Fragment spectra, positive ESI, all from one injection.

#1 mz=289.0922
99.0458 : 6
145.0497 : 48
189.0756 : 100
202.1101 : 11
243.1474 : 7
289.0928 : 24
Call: Ion formula probably C12H17O8+. Another ion of the same compound would help confirm this. Retention time: 13.5 min.
Peak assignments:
289.0928 = C12H17O8+ (precursor)
189.0756 = C8H13O5+
145.0497 = C6H9O4+
99.0458 = C5H7O2+

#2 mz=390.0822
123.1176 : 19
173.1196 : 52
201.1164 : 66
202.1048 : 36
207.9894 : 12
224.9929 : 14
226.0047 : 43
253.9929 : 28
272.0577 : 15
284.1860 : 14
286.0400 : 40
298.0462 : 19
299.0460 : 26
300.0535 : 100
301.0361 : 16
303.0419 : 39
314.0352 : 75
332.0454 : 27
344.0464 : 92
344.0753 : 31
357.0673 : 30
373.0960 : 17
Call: Mass differences fit CH2O2 to 344.0753. Low-mass fragments fit 123.1176 C9H15+. Tentative formulas, best first: C16H16ClF3N3O3+ 0.20. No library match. Retention time: 13.4 min.

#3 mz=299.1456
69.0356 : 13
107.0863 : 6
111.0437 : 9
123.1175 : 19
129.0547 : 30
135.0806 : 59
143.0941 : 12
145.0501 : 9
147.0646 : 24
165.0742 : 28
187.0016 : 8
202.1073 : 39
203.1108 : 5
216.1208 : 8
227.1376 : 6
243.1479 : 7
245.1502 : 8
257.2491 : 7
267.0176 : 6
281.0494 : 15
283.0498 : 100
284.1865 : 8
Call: Ion formula probably C15H23O6+. A better scan would help confirm this. Retention time: 13.5 min.

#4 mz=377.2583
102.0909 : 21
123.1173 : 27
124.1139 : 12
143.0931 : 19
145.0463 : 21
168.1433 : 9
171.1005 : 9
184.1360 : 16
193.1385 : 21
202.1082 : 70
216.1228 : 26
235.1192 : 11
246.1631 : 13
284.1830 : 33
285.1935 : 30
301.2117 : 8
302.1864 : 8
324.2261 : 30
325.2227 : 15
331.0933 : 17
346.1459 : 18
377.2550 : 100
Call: Low-mass fragments fit 124.1139 C8H14N+. No confident formula. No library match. Retention time: 13.8 min.

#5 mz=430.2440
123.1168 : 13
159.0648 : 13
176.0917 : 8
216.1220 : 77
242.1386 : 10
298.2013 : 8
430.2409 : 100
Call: Likely COC(=O)CCC(=O)OCCN1C(C)(C)CC(OC(=O)CCC(=O)OC)CC1(C)C (C21H35NO8, [M+H]+). Retention time: 13.6 min.
Peak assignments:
430.2409 = C21H36NO8+ (precursor)
298.2013 = C16H28NO4+
242.1386 = C12H20NO4+
216.1220 = C10H18NO4+
176.0917 = C7H14NO4+
159.0648 = C7H11O4+ from *CCOC(=O)CCC(=O)OC
123.1168 = C9H15+
Structure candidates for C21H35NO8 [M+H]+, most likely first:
0.76 COC(=O)CCC(=O)OCCN1C(C)(C)CC(OC(=O)CCC(=O)OC)CC1(C)C
0.24 not listed

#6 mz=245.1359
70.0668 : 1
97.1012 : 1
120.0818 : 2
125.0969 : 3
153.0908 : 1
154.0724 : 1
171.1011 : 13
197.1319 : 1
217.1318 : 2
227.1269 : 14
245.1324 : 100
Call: Mass differences fit H2O to 227.1269. Tentative formulas, best first: C12H21O5+ 0.78. Top candidate: [M+H]+ of C12H20O5. Under C12H21O5+: main product ions: 227.1269 C12H19O4+, 171.1011 C9H15O3+, 153.0908 C9H13O2+, 125.0969 C8H13O+, 97.1012 C7H13+. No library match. Retention time: 13.3 min.

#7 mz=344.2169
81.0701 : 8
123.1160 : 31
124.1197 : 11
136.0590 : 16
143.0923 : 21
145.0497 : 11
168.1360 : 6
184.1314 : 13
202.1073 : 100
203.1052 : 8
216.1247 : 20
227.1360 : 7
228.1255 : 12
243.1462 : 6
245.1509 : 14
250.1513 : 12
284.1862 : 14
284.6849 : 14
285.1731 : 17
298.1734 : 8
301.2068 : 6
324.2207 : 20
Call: Tentative formulas, best first: C16H30N3O5+ 0.09. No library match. Retention time: 13.7 min.

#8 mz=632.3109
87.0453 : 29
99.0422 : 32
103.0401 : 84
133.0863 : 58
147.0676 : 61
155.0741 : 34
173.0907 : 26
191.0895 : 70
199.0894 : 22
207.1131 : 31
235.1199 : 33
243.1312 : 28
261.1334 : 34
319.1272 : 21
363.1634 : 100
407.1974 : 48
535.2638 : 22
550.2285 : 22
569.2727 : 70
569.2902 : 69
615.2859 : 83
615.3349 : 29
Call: Mass differences fit NH3 to 615.2859. Low-mass fragments fit 87.0453 C4H7O2+. No confident formula. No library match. Retention time: 13.3 min.

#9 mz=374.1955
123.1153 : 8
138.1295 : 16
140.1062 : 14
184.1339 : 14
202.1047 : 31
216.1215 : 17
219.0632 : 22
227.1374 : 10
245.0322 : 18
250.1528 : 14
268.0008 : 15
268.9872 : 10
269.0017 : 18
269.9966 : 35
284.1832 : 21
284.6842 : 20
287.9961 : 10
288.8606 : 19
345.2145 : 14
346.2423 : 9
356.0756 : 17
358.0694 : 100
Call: Low-mass fragments fit 138.1295 C9H16N+. No confident formula. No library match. Retention time: 13.7 min.

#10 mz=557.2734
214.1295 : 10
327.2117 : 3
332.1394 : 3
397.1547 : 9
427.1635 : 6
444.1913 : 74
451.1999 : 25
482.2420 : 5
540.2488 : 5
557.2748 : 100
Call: Ion formula probably C24H41N6O7S+. Likely class: Carboxylic acids and derivatives. Retention time: 13.7 min.
Peak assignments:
557.2748 = C24H41N6O7S+ (precursor)
540.2488 = C24H38N5O7S+ loss of NH3
482.2420 = C22H36N5O5S+ loss of C2H5NO2
427.1635 = C18H27N4O6S+
214.1295 = C8H16N5O2+

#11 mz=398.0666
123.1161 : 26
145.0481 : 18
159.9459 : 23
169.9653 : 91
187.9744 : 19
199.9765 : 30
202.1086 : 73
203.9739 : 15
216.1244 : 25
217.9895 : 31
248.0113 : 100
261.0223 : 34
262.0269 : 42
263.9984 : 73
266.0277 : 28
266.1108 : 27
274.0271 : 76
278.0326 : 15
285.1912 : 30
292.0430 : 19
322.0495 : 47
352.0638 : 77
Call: Mass differences fit CH2O2 to 352.0638, C5H8O4 to 266.0277. Tentative formulas, best first: C12H20N3O8S2+ 0.27; C15H16N3O8S+ 0.18; C17H18Cl2N3O4+ 0.14. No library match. Retention time: 13.6 min.

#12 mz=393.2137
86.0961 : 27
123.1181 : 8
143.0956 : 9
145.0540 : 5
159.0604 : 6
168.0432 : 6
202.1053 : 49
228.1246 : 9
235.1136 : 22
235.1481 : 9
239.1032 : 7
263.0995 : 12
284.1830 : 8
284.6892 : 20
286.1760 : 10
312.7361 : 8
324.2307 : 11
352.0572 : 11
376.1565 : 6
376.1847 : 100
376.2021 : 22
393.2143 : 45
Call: Low-mass fragments fit 123.1181 C9H15+, 86.0961 C5H12N+. No confident formula. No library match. Retention time: 13.3 min.

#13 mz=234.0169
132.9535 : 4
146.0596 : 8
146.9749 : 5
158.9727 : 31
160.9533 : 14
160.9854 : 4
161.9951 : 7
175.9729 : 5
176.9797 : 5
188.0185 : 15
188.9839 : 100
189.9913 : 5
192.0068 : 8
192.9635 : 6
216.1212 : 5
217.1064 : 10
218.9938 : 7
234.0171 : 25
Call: Reads as inorganic or metal-containing ion. Retention time: 13.7 min.

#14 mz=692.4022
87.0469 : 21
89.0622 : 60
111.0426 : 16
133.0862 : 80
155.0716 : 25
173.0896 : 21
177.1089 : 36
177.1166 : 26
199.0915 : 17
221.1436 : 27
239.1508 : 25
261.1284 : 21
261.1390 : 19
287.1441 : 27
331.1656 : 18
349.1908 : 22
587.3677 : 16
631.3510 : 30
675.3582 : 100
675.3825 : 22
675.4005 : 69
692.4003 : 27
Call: Ion formula probably C30H62NO16+. A better scan would help confirm this. Retention time: 13.4 min.
Peak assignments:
692.4003 = C30H62NO16+ (precursor)
675.3825 = C30H59O16+ loss of NH3
631.3510 = C28H55O15+ loss of C2H7NO
587.3677 = C27H55O13+
331.1656 = C23H23O2+
287.1441 = C21H19O+
261.1284 = C19H17O+
239.1508 = C10H23O6+
155.0716 = C8H11O3+
133.0862 = C6H13O3+
111.0426 = C6H7O2+

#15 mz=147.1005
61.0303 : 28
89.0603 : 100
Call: Ion C7H15O3+, likely [M+H]+ of C7H14O3; structure open. Retention time: 13.7 min.
Peak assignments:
89.0603 = C4H9O2+ loss of C3H6O
61.0303 = C2H5O2+ loss of C5H10O
Structure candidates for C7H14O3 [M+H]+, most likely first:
0.07 2-ethoxy-2,4-dimethyl-1,3-dioxolane, CCOC1(C)OCC(C)O1
0.07 2-(ethoxymethyl)-4-methyl-1,3-dioxolane, CCOCC1OCC(C)O1
0.05 4-ethoxy-2,2-dimethyl-1,3-dioxolane, CCOC1COC(C)(C)O1
0.81 not listed

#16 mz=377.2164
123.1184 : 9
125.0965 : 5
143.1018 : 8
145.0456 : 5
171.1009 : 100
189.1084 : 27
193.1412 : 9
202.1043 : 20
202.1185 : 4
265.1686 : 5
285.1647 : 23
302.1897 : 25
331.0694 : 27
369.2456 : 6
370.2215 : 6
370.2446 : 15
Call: Ion formula C18H33O8+; adduct and structure open. Retention time: 13.7 min.

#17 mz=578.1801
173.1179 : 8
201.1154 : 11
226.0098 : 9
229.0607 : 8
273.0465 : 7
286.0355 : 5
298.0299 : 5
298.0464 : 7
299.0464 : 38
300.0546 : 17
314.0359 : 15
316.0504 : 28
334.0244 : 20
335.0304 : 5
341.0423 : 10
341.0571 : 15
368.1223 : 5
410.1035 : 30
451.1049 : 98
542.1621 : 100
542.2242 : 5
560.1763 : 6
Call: Mass differences fit 2 H2O to 542.1621. Tentative formulas, best first: C34H28NO8+ 0.12. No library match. Retention time: 13.4 min.

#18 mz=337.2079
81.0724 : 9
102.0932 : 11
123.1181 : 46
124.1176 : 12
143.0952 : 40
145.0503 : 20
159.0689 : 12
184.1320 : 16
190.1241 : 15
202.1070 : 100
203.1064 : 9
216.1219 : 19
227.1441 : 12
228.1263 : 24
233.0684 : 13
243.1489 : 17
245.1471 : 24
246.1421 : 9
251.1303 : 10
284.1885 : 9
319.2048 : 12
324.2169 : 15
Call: Low-mass fragments fit 123.1181 C9H15+, 102.0932 C5H12NO+. No confident formula. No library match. Retention time: 13.7 min.

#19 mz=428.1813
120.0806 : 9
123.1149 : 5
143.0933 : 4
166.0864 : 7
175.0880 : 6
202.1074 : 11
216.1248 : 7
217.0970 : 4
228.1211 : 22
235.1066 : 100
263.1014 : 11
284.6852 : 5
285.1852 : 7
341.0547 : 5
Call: Tentative formulas, best first: C22H26N3O6+ 0.59. Top candidate: [M+H]+ of C22H25N3O6. Under C22H26N3O6+: fragments: 285.1852 C19H25O2+, 263.1014 C13H15N2O4+, 235.1066 C12H15N2O3+, 217.0970 C12H13N2O2+, 216.1248 C10H18NO4+, 202.1074 C9H16NO4+, 175.0880 C10H11N2O+, 166.0864 C9H12NO2+, 120.0806 C8H10N+. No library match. Retention time: 13.5 min.

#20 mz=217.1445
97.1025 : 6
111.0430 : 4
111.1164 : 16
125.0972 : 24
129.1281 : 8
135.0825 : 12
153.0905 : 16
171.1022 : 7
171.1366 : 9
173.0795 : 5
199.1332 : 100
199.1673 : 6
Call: Tentatively azelaic acid monoethyl ester, CCOC(=O)CCCCCCCC(=O)O (C11H20O4, [M+H]+). Retention time: 13.6 min.
Peak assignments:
199.1332 = C11H19O3+ loss of H2O
173.0795 = C8H13O4+ loss of C3H8
171.1366 = C10H19O2+ loss of CH2O2
171.1022 = C9H15O3+ loss of C2H6O
153.0905 = C9H13O2+ loss of C2H8O2
129.1281 = C8H17O+ loss of C3H4O3
125.0972 = C8H13O+ loss of C3H8O3
111.1164 = C8H15+
111.0430 = C6H7O2+
97.1025 = C7H13+
Structure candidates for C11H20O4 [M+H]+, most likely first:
0.65 azelaic acid monoethyl ester, CCOC(=O)CCCCCCCC(=O)O
0.35 not listed

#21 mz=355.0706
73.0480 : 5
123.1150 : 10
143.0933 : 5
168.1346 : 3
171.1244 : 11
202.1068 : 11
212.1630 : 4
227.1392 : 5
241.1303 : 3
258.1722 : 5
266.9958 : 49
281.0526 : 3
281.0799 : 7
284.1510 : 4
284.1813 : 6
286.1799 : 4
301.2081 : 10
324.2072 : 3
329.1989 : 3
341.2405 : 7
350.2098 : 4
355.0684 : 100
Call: Reads as siloxane background ion. A better scan would help confirm this. Retention time: 13.7 min.

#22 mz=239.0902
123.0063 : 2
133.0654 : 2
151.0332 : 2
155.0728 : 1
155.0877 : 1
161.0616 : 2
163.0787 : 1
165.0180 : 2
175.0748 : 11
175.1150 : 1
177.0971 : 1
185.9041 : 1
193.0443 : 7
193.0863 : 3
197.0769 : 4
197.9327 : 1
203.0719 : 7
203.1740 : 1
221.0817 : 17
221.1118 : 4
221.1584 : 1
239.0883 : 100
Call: Mass differences fit H2O to 221.0817, CH2O2 to 193.0863, CH2O2 + H2O to 175.0748. Tentative formulas, best first: C12H15O5+ 0.95. Top candidate: [M+H]+ of C12H14O5. Under C12H15O5+: fragments: 221.0817 C12H13O4+, 203.0719 C12H11O3+, 193.0863 C11H13O3+, 175.0748 C11H11O2+, 165.0180 C8H5O4+, 161.0616 C10H9O2+, 133.0654 C9H9O+. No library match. Retention time: 13.3 min.

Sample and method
Acquired on: TripleTOF 5600
Preparation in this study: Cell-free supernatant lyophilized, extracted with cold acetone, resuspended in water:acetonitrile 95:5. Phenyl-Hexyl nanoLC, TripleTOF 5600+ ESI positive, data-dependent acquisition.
Run details: treatment: 1 M NaCl (optimal); run type: medium control; method: TripleTOF 5600+ positive, Phenyl-Hexyl nanoLC; material: culture medium
Dataset: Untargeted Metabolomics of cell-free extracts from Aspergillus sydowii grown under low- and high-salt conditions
